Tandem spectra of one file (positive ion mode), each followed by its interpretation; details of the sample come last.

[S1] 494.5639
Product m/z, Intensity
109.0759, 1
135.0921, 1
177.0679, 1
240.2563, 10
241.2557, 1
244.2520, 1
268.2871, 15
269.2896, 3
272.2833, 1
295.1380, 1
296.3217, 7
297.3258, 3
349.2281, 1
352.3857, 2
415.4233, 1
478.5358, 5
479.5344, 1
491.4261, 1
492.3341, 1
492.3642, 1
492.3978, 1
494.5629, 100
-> By mass alone: 135.0921 C8H11N2+, 109.0759 C6H9N2+. RT 461 s.

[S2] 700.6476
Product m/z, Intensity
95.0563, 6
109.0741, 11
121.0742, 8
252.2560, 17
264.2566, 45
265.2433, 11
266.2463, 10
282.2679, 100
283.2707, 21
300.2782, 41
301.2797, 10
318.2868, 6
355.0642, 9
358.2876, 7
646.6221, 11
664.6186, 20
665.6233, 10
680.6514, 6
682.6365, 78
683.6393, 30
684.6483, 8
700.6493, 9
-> Tentative composition C42H86NO6+. A better scan would help confirm this. RT 442 s.

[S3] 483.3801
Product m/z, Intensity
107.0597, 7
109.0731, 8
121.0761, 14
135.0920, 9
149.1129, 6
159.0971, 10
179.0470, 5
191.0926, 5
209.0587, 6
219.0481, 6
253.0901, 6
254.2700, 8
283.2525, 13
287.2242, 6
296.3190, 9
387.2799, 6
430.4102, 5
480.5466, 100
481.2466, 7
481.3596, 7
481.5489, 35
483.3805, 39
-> By mass alone: 135.0920 C8H11N2+, 121.0761 C7H9N2+. RT 431 s.

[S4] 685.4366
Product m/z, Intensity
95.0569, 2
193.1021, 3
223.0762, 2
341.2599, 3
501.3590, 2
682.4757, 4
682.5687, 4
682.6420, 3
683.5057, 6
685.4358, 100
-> Composition C42H63NaO4P+; not identified further. This ion alone may not settle the call. RT 444 s.

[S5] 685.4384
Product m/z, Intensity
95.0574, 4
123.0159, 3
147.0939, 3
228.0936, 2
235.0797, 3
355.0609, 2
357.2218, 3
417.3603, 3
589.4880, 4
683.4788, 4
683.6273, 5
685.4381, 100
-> Tentative composition C42H63NaO4P+. This ion alone may not settle the call. RT 446 s.

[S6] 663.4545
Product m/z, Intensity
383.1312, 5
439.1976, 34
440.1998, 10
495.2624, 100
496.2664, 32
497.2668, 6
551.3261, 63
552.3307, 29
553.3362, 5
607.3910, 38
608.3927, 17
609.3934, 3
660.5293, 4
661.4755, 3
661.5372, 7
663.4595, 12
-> Composition C42H64O4P+; not identified further. A better scan would help confirm this. RT 497 s.

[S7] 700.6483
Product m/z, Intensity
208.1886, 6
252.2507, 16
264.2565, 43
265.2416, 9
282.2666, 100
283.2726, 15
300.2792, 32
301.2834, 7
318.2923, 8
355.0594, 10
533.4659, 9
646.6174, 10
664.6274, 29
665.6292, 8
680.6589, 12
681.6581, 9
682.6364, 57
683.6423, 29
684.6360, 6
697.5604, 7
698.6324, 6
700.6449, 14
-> Tentative composition C42H86NO6+. A better scan would help confirm this. Some main peaks are unassigned, so the spectrum may be mixed. RT 445 s.

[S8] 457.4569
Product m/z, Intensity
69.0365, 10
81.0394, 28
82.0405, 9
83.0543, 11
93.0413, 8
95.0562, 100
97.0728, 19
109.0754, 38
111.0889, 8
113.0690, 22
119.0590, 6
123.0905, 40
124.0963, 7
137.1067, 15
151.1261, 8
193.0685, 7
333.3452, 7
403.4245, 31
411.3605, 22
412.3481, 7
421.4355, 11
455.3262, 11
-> Neutral losses: 2 H2O to 421.4355, 3 H2O to 403.4245. RT 435 s.

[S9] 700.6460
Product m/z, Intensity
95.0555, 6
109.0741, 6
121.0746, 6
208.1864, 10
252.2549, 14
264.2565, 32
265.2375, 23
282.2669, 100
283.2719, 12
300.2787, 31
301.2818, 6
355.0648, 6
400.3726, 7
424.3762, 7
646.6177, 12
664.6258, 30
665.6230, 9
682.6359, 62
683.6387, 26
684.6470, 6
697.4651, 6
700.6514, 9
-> Tentative composition C42H86NO6+. A better scan would help confirm this. RT 441 s.

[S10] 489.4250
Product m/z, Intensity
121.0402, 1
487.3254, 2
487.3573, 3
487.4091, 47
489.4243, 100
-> Formula candidates: C31H57N2S+ (score 0.09, explains 55%). RT 455 s.

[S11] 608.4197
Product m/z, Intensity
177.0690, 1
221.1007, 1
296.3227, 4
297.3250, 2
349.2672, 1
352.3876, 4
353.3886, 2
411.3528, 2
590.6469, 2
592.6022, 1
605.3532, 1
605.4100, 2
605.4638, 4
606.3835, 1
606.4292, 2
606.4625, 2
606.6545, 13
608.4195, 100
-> Tentative composition C36H60NNaO3P+. This ion alone may not settle the call. RT 473 s.

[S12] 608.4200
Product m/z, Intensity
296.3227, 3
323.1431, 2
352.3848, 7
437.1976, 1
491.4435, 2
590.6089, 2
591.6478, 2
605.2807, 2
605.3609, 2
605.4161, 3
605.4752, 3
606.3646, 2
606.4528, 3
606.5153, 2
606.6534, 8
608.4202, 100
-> Tentative composition C36H60NNaO3P+. This ion alone may not settle the call. RT 474 s.

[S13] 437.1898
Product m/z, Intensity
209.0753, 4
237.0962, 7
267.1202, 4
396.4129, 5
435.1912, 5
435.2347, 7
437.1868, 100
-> Tentative composition C25H29N2O3S+. A better scan would help confirm this. RT 537 s.

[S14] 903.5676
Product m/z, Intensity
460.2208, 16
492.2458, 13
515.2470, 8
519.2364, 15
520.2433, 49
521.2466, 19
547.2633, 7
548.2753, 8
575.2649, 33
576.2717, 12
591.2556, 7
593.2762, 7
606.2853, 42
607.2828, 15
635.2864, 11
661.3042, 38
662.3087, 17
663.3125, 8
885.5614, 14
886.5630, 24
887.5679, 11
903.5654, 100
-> Likely formula C55H74N4O7 ([M+H]+, ion C55H75N4O7+). A better scan would help confirm this. Estimated probability 0.73. RT 533 s.
Peak formulas, by exact mass: 460.2208 C24H32N2O7+•; 492.2458 C37H32O+•; 515.2470 C35H33NO3+•; 520.2433 C29H34N3O6+; 548.2753 C31H38N3O6+; 575.2649 C35H35N4O4+; 576.2717 C32H38N3O7+; 593.2762 C35H37N4O5+; 606.2853 C38H40NO6+; 635.2864 C37H39N4O6+; 661.3042 C41H43NO7+•; 886.5630 C55H74N4O6+•; 903.5654 C55H75N4O7+ precursor

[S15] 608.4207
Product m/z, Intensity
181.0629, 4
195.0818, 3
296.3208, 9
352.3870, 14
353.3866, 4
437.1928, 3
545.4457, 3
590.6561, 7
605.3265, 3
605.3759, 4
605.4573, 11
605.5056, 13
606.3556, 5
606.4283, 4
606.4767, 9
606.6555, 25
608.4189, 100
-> Tentative composition C36H60NNaO3P+. This ion alone may not settle the call. RT 478 s.

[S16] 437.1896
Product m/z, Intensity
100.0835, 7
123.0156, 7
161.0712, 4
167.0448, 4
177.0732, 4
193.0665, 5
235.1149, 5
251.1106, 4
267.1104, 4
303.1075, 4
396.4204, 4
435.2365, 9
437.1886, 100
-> Tentative composition C25H29N2O3S+. A better scan would help confirm this. RT 533 s.

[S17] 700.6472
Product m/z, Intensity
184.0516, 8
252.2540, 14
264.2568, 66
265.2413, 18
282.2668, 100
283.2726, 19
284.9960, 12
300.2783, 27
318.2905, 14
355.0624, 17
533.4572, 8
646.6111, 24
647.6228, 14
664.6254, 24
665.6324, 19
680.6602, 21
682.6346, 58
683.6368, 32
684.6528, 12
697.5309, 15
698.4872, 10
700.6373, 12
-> Tentative composition C42H86NO6+. A better scan would help confirm this. RT 447 s.

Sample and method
Sample origin: Trachymyrmex septentrionalis and its fungal garden
Acquired on: impact HD
Material: fungus garden
Latitude and longitude as deposited: 39.78 N, 74.63 W
Extract: dichloromethane:methanol 2:1
Dataset: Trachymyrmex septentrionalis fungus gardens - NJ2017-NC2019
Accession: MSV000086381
